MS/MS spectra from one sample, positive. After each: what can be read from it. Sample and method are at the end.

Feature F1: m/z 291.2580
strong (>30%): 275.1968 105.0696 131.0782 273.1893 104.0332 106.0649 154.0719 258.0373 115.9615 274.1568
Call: Not annotated. tR 21.8 min.

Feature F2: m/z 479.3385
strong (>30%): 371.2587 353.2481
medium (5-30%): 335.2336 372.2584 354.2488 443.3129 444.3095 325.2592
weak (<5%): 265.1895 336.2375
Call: C28H47O6+; most likely C28H46O6 as [M+H]+. No structure assigned. Much of the strong signal is not assigned to this ion. tR 21.8 min.

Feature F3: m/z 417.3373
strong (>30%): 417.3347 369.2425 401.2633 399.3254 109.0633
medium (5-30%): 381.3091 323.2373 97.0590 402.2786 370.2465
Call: Ion formula C27H45O3+; adduct and structure open. Much of the strong signal is not assigned to this ion. tR 21.9 min.

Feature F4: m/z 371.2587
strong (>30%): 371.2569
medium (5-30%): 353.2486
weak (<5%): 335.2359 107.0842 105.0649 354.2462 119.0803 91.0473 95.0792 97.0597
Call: Ion formula C24H35O3+; adduct and structure open. tR 21.9 min.

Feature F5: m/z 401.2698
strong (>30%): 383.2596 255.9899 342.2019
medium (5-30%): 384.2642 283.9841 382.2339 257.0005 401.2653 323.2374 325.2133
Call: Ion formula probably C25H37O4+. tR 21.9 min.

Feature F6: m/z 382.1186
strong (>30%): 364.1076 [C23H14N3O2+ (loss of H2O)] 382.1176 [C23H16N3O3+ (precursor)]
medium (5-30%): 365.1071 336.1094 259.0779 337.1099 335.1042
weak (<5%): 309.1010 [C21H13N2O+ (loss of C2H3NO2)] 320.1208 130.0350
Call: C23H16N3O3+; most likely C23H15N3O3 as [M+H]+. No structure assigned. tR 22.0 min.

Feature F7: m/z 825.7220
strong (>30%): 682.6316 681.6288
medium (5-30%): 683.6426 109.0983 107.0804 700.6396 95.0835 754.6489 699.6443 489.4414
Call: Low-mass fragments fit 107.0804 C3H11N2O2+. tR 22.0 min.

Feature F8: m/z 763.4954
strong (>30%): 393.2391 [C24H34NaO3+] 394.2415
medium (5-30%): 434.2647 435.2670 411.2466 371.2582
weak (<5%): 395.2337 [C27H32NaO+] 372.2605 412.2571 382.1288
Call: Ion formula probably C48H68NaO6+. Class: Steroids and steroid derivatives. tR 22.0 min.

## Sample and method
Species: Bacillus velezensis
Mass spectrometer: micrOTOF-Q II
Preparation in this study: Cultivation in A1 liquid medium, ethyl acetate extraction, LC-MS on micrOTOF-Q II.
Sample metadata: medium: A1 liquid medium; extract: ethyl acetate; material: culture extract
Project: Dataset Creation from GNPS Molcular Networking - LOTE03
Tags: Marine, Bacteria
